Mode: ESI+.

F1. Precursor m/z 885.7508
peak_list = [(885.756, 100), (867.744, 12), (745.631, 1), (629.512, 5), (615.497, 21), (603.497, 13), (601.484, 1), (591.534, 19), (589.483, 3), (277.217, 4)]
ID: Losses from the precursor: H2O to 867.744. Best ion formula, uncertain: C56H101O7+. Observed at 9.4 min.

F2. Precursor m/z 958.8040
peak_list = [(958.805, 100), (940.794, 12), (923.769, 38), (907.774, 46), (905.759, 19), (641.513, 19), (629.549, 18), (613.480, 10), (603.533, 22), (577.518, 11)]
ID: Losses from the precursor: H2O to 940.794, H2O + NH3 to 923.769. Best ion formula, uncertain: C59H108NO8+. Estimated probability 0.72. Observed at 9.4 min.

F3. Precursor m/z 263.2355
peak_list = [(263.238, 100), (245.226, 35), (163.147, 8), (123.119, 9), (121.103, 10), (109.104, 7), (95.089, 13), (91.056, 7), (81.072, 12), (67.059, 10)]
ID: Losses from the precursor: H2O to 245.226. No formula scored well. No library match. Observed at 9.4 min.

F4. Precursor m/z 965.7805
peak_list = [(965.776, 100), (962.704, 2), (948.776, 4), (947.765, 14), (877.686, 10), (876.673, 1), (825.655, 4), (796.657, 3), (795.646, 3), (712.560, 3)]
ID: Best ion formula, uncertain: C59H106NaO8+. Observed at 9.6 min.

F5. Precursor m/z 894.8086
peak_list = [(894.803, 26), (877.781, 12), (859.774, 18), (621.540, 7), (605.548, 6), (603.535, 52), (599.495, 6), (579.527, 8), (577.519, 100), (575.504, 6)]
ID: Losses from the precursor: NH3 to 877.781, H2O + NH3 to 859.774. Best ion formula, uncertain: C55H108NO7+. Observed at 9.6 min.

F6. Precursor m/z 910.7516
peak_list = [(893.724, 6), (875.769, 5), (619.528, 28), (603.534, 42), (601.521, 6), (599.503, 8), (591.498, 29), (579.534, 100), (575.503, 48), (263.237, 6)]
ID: Best ion formula, uncertain: C57H100NO7+. Observed at 9.6 min.

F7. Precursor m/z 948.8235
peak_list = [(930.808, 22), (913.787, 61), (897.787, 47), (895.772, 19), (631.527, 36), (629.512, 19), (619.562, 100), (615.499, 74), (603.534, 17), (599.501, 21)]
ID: Losses from the precursor: H2O + NH3 to 913.787. Assigned ions: 930.808 C58H108NO7+, 913.787 C58H105O7+, 631.527 C40H71O5+. Best ion formula, uncertain: C58H110NO8+. Observed at 9.7 min.

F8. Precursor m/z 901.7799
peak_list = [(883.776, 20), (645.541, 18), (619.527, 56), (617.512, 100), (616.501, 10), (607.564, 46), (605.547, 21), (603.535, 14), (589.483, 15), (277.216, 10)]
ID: Assigned ions: 883.776 C57H103O6+, 619.527 C39H71O5+, 617.512 C39H69O5+, 607.564 C39H75O4+, 605.547 C39H73O4+, 589.483 C37H65O5+. Best ion formula, uncertain: C57H105O7+. Observed at 9.8 min.

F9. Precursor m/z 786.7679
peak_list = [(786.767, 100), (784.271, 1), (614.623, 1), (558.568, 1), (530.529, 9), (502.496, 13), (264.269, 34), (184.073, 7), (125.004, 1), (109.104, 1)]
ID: Best ion formula, uncertain: C52H100NO3+. Estimated probability 0.65. Observed at 9.9 min.
Possible structures for C52H101NO4 [M+H-H2O]+ (probability): CCCCCCCCCCCCCC=CC(O)C(COC(=O)CCCCCCCCCCCCCCCCC)NC(=O)CCCCCCCCCCCCCCC: 0.14; CCCCCCCCCCCCCC=CC(O)C(COC(=O)CCCCCCCCCCCCCCC)NC(=O)CCCCCCCCCCCCCCCCC: 0.07; not listed: 0.79

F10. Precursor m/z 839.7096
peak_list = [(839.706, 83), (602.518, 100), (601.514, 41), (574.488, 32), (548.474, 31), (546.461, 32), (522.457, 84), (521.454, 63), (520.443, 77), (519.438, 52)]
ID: Best ion formula, uncertain: C54H95O6+. Observed at 9.9 min.

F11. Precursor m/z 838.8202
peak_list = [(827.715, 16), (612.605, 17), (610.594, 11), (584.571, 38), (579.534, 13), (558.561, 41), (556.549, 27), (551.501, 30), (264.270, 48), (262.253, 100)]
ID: Best ion formula, uncertain: C53H108NO5+. Estimated probability 0.79. Observed at 10.0 min.

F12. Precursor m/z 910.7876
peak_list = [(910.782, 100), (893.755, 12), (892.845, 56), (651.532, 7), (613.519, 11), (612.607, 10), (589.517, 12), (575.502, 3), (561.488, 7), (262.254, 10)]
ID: The ion is C58H104NO6+. Estimated probability 0.99. Observed at 10.2 min.

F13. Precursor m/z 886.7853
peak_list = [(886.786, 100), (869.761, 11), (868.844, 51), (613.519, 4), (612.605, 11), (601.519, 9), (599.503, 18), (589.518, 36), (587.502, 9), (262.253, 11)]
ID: Losses from the precursor: NH3 to 869.761. The ion is C56H104NO6+. Class: Glycerolipids. Estimated probability 1.00. Observed at 10.4 min.

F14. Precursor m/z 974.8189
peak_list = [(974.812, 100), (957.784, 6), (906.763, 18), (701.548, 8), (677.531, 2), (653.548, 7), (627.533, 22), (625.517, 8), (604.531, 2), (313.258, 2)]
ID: Losses from the precursor: C5H8 to 906.763. Best ion formula, uncertain: C63H108NO6+. Estimated probability 0.84. Observed at 10.4 min.

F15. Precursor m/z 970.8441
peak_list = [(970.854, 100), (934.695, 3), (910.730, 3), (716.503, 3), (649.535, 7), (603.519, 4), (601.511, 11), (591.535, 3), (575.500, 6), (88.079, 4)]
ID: Best ion formula, uncertain: C61H112NO7+. This ion alone may not settle the call. Observed at 10.5 min.

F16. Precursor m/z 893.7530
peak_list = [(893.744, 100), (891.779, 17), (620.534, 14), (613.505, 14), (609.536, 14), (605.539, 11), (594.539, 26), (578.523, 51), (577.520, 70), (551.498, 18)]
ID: Best ion formula, uncertain: C56H102NaO6+. Observed at 10.6 min.

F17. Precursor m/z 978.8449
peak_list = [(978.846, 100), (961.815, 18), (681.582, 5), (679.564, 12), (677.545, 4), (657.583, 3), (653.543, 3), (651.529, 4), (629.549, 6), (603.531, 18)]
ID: The ion is C63H112NO6+. Estimated probability 0.98. Observed at 10.6 min.

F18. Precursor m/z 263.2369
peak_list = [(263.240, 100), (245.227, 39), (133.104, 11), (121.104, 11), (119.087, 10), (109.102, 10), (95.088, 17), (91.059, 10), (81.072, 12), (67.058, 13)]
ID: Losses from the precursor: H2O to 245.227. Low-mass fragments fit 109.102 C8H13+. No formula scored well. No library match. Observed at 10.7 min.

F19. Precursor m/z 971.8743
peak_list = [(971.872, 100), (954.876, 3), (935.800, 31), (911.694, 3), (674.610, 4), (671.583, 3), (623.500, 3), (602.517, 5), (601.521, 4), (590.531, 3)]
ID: The ion is C61H115N2O6+. This ion alone may not settle the call. Observed at 10.9 min.

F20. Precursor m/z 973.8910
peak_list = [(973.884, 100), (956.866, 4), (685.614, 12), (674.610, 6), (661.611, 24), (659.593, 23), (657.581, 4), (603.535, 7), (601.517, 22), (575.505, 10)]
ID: Losses from the precursor: NH3 to 956.866. Best ion formula, uncertain: C62H118NO6+. What was isolated is the M+1 isotope of that ion. Estimated probability 0.79. Observed at 11.1 min.

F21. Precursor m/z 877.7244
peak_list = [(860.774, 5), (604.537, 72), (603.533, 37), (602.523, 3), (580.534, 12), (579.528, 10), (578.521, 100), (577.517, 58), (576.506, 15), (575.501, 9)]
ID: Best ion formula, uncertain: C55H98NaO6+. Observed at 11.2 min.

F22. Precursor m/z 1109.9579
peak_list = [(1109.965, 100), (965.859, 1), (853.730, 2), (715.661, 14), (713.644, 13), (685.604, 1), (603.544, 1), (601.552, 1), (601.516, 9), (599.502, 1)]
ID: [M+Na]+ of C69H130O8; probably CCCCCCCCC=CCCCCCCCC(=O)OC(CCCCCCCCC)CCCCCC(=O)OCC(COC(=O)CCCCCCCCCCCCCCC)OC(=O)CCCCCCCCCCCCCCC or a near isomer. This ion alone may not settle the call. Estimated probability 0.79. Observed at 11.3 min.

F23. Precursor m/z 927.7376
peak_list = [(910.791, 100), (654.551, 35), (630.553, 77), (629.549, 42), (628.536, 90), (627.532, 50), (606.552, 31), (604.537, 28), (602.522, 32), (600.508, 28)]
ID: The ion is C59H100NaO6+. Class: Glycerolipids. This ion alone may not settle the call. Estimated probability 0.92. Observed at 11.3 min.

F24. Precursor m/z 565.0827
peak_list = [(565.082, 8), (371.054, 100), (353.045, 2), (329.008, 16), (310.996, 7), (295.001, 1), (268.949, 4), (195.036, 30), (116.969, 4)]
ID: Candidate ion formulas, none certain: C16H27N2O16P2+ 0.25. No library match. Observed at 11.4 min.

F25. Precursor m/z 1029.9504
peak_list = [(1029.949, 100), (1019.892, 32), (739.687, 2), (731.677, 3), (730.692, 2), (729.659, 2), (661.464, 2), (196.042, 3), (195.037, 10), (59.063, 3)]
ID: The ion is C65H125N2O6+. This ion alone may not settle the call. Observed at 11.6 min.

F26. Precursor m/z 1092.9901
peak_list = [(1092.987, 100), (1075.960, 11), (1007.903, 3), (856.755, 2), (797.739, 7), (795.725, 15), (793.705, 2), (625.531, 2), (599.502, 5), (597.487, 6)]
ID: Best ion formula, uncertain: C71H130NO6+. Observed at 11.8 min.

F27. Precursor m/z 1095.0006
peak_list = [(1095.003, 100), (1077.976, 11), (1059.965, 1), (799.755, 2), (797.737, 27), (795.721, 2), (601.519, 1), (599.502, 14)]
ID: Losses from the precursor: NH3 to 1077.976. Main product ions: 1077.976 C71H129O6+, 797.737 C53H97O4+, 795.721 C53H95O4+. Best ion formula, uncertain: C71H132NO6+. Observed at 12.0 min.

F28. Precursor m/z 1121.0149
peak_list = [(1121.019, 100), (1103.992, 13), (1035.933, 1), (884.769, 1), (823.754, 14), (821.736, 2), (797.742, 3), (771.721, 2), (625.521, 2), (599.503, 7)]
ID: Losses from the precursor: NH3 to 1103.992. Ion C73H134NO6+, likely [M+NH4]+ of C73H130O6; structure open. Class: Glycerolipids. Estimated probability 0.88. Observed at 12.0 min.

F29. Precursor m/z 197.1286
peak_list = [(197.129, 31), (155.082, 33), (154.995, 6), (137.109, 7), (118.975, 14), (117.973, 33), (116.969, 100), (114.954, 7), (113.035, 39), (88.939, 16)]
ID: Losses from the precursor: C3H6 to 155.082. Best ion formula, uncertain: C10H17N2O2+. The call may need more than this one scan. Observed at 12.5 min.

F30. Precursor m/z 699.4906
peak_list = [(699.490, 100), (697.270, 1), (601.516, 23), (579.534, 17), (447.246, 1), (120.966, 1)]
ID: Losses from the precursor: H3PO4 to 601.516. Ion C37H73NaO8P+, likely [M+Na]+ of C37H73O8P; structure open. Class: Glycerophospholipids. A better scan would help confirm this. Estimated probability 0.86. Observed at 12.8 min.

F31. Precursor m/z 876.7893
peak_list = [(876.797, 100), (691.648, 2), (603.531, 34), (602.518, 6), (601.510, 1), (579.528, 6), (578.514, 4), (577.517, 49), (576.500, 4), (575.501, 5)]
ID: Best ion formula, uncertain: C55H104NO6+. Observed at 13.8 min.

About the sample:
Organism listed for the study: Homo sapiens/Rattus norvegicus
Sample: method: QTOF positive mode
Project: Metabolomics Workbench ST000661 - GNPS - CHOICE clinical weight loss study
